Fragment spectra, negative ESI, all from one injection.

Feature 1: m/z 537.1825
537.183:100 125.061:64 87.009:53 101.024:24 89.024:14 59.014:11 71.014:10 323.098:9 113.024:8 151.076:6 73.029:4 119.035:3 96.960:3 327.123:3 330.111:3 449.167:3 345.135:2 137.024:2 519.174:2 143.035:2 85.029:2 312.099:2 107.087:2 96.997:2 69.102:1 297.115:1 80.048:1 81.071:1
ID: C22H33O15-; most likely C22H34O15 as [M-H]-. No structure assigned. (p = 0.80). Energy setting: 27.5.
Peak formulas, by exact mass: 537.183 C22H33O15- precursor | 449.167 C19H29O12- | 323.098 C12H19O10- | 151.076 C9H11O2- | 125.061 C7H9O2- | 119.035 C4H7O4- | 113.024 C5H5O3- | 101.024 C4H5O3- | 89.024 C3H5O3- | 87.009 C3H3O3- | 73.029 C3H5O2- | 71.014 C3H3O2- | 59.014 C2H3O2-

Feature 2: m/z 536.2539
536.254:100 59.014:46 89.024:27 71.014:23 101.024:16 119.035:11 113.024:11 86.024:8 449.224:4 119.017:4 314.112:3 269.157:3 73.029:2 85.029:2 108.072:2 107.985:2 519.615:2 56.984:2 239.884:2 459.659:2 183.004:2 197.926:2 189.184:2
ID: Fragments with one fitting formula: 113.024 C5H5O3-, 101.024 C4H5O3-, 89.024 C3H5O3-, 86.024 C3H4NO2-, 73.029 C3H5O2-, 71.014 C3H3O2-, 59.014 C2H3O2-. No formula scored well. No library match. Energy setting: 27.5.

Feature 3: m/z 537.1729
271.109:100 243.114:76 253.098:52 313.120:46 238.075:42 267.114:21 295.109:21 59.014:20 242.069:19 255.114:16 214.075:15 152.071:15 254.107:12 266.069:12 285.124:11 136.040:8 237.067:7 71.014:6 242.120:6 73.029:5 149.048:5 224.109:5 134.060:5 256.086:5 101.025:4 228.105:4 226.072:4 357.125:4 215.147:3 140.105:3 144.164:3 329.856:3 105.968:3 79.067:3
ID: Fragments with one fitting formula: 73.029 C3H5O2-, 71.014 C3H3O2-, 59.014 C2H3O2-. No formula scored well. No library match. Energy setting: 27.5.

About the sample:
Study organism: Selaginella moellendorffii
Mass spectrometer: Q Exactive
Dataset: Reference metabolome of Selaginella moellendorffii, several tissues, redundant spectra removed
